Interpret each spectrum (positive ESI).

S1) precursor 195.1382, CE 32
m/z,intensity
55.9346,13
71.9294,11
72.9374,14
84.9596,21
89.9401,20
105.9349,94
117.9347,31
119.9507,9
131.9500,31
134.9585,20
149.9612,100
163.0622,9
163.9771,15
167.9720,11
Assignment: Likely inorganic or metal-containing ion. The spectrum may be mixed. RT 561 s.

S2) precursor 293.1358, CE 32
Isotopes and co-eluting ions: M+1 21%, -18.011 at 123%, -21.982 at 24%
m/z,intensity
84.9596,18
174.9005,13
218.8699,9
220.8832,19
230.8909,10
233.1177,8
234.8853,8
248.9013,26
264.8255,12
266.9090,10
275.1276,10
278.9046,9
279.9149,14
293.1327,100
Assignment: Likely inorganic or metal-containing ion. This scan alone may not settle the call. RT 573 s.

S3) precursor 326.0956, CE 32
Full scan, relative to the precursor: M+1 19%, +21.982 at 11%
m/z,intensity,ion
195.0912,5,C13H11N2+
207.0913,36,C14H11N2+
221.1076,9,C15H13N2+
221.8862,5,
235.0874,36,C15H11N2O+
250.1343,11,C16H16N3+
278.1260,18,
283.0527,64,
298.1012,13,C16H16N3OS+
326.0943,100,precursor
Assignment: Ion formula probably C17H16N3O2S+. RT 563 s.

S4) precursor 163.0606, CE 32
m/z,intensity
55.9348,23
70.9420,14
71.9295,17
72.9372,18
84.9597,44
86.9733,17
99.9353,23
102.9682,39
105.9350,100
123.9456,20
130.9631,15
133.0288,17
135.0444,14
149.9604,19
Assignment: Likely inorganic or metal-containing ion. The spectrum may be mixed. RT 557 s.

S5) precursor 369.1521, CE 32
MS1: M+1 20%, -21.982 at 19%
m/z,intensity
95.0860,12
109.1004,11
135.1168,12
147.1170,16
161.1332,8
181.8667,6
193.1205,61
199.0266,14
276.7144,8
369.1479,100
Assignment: Ranked ion formulas (unconfirmed): C16H26NaO8+ (63% of fragment height). If right, neutral C16H26O8, [M+Na]+. Under C16H26NaO8+: main product ions: 193.1205 C10H18NaO2+, 161.1332 C12H17+, 147.1170 C11H15+, 135.1168 C10H15+, 109.1004 C8H13+, 95.0860 C7H11+. Neutral losses: C6H8O6 to 193.1205. RT 573 s.

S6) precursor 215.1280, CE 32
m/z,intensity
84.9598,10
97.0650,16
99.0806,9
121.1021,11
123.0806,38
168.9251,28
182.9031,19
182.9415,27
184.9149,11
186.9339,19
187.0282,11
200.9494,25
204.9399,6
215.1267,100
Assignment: Ion formula probably C11H19O4+. This spectrum alone may not be enough to confirm it. The spectrum may be mixed. RT 559 s.

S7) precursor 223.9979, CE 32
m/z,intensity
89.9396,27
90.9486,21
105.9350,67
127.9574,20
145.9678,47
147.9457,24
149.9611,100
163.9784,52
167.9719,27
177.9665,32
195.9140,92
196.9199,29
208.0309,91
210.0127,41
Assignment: Likely inorganic or metal-containing ion. The spectrum may be mixed. RT 572 s.

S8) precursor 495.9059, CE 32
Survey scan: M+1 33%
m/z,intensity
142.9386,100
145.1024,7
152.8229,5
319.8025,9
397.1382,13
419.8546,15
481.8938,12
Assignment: Likely inorganic or metal-containing ion. RT 572 s.

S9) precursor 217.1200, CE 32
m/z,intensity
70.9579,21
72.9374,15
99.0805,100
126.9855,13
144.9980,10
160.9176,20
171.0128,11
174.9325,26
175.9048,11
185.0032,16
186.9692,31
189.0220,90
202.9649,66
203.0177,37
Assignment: Ion formula probably C12H18NaO2+. This ion alone may not settle the call. The spectrum may be mixed. RT 564 s.

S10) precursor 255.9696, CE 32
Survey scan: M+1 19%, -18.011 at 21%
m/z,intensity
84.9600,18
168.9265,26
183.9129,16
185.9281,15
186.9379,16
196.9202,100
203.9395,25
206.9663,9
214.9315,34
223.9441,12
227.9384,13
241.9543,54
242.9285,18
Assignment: Likely inorganic or metal-containing ion. RT 563 s.

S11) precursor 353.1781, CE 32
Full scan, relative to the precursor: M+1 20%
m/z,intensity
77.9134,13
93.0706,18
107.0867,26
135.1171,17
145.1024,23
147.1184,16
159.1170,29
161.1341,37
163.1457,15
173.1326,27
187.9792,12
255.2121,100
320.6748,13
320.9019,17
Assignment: Fragments with one fitting formula: 173.1326 C13H17+, 159.1170 C12H15+, 135.1171 C10H15+. RT 570 s.

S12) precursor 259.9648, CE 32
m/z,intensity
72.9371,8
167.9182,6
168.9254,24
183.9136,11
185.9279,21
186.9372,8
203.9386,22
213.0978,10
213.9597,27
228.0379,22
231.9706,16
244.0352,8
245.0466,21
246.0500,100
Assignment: Unknown. The spectrum may be mixed. RT 555 s.

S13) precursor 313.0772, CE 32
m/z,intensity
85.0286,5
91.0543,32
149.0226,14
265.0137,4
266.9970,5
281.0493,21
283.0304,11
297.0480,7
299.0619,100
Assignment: Fragments with one fitting formula: 91.0543 C7H7+, 85.0286 C4H5O2+. The spectrum may be mixed. RT 573 s.

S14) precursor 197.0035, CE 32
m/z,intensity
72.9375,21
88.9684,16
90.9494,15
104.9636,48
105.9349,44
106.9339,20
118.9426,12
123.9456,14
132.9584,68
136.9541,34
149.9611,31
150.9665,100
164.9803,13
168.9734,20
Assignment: Likely inorganic or metal-containing ion. The spectrum may be mixed. RT 583 s.

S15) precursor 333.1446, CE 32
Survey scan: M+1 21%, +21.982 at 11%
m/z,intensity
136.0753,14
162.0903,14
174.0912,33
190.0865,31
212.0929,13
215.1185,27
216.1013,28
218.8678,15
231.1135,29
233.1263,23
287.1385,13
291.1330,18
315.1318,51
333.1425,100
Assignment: Neutral losses: C2H2O to 291.1330, CH2O2 to 287.1385. RT 581 s.

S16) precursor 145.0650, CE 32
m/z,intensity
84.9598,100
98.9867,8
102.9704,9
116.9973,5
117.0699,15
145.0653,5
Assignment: Ion formula probably C10H9O+. This ion alone may not settle the call. Much of the strong signal is not assigned to this ion. The spectrum may be mixed. RT 561 s.

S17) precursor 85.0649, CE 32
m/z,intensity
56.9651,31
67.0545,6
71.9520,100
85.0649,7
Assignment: Ion formula probably C5H9O+. Possibly formed in the source. The spectrum may be mixed. RT 557 s.

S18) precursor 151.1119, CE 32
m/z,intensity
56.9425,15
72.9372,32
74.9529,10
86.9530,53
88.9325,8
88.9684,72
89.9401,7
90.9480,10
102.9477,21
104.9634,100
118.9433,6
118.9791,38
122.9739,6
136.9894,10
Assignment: Ion formula probably C10H15O+. This spectrum alone may not be enough to confirm it. Much of the strong signal is not assigned to this ion. The spectrum may be mixed. RT 581 s.

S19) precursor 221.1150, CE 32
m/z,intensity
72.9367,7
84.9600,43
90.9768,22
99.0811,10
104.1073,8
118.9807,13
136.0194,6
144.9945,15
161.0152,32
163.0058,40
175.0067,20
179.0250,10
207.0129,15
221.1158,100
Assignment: Ion formula C11H18NaO3+; adduct and structure open. This ion alone may not settle the call. Much of the strong signal is not assigned to this ion. The spectrum may be mixed. RT 580 s.

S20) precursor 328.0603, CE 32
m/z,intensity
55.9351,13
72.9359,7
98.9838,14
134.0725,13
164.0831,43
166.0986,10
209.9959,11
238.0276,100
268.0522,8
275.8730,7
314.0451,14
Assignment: Ranked ion formulas (unconfirmed): C14H16Cl2N3O2+ (72% of fragment height). RT 583 s.

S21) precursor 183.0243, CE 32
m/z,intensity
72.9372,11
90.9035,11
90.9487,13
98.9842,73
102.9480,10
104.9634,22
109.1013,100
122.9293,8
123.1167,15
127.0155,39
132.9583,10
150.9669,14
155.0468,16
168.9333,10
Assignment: Likely inorganic or metal-containing ion. The spectrum may be mixed. RT 580 s.

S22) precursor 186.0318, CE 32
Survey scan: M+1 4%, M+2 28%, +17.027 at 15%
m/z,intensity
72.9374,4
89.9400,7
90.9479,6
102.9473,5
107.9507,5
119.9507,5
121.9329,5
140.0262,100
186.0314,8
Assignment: Likely inorganic or metal-containing ion. RT 561 s.

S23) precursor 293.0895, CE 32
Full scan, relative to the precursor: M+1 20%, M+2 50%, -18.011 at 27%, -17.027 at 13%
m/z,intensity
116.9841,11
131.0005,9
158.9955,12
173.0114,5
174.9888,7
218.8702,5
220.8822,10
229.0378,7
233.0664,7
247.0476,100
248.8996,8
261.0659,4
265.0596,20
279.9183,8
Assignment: Ranked ion formulas (unconfirmed): C10H18N2O6P+ (44% of fragment height); C11H18ClN2O5+ (44% of fragment height). Neutral losses: C2H4 to 265.0596, C2H6O to 247.0476. RT 558 s.

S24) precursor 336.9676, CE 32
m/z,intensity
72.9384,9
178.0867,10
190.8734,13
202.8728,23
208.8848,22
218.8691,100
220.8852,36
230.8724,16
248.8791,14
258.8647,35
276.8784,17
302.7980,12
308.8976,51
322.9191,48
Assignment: Likely inorganic or metal-containing ion. The spectrum may be mixed. RT 567 s.

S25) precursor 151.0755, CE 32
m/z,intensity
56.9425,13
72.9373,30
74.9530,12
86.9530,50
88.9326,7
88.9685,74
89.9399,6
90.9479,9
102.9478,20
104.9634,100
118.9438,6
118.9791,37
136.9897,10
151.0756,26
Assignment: Ion formula C9H11O2+; adduct and structure open. Possibly formed in the source. Much of the strong signal is not assigned to this ion. The spectrum may be mixed. RT 583 s.

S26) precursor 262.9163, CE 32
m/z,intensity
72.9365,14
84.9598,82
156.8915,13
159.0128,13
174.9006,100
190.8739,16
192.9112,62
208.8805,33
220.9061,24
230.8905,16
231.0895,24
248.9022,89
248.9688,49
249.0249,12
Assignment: Likely inorganic or metal-containing ion. RT 551 s.

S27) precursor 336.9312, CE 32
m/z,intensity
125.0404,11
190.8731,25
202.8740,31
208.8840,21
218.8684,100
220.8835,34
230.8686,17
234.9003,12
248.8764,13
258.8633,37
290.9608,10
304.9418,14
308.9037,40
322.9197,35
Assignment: Likely inorganic or metal-containing ion. The spectrum may be mixed. RT 567 s.

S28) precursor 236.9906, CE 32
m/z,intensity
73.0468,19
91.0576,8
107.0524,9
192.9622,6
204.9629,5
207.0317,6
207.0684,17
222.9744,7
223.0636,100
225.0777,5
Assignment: Likely siloxane background ion. The spectrum may be mixed. RT 572 s.

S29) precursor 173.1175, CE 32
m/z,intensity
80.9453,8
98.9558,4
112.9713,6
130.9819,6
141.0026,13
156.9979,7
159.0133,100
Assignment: Ion formula C9H17O3+; adduct and structure open. Possibly formed in the source. Much of the strong signal is not assigned to this ion. The spectrum may be mixed. RT 569 s.

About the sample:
Species: Homo sapiens
MS platform: Thermo Q Exactive HF-X Orbitrap
Study design: Pilot study testing the feasibility of untargeted metabolomics on human seminal plasma from a cohort on environmental effects on sperm and development. Samples are grouped by semen quality and live birth outcome, alongside NIST plasma reference material and pooled QC samples.
Run type: standard
Material: NIST SRM 1950 blood plasma
Run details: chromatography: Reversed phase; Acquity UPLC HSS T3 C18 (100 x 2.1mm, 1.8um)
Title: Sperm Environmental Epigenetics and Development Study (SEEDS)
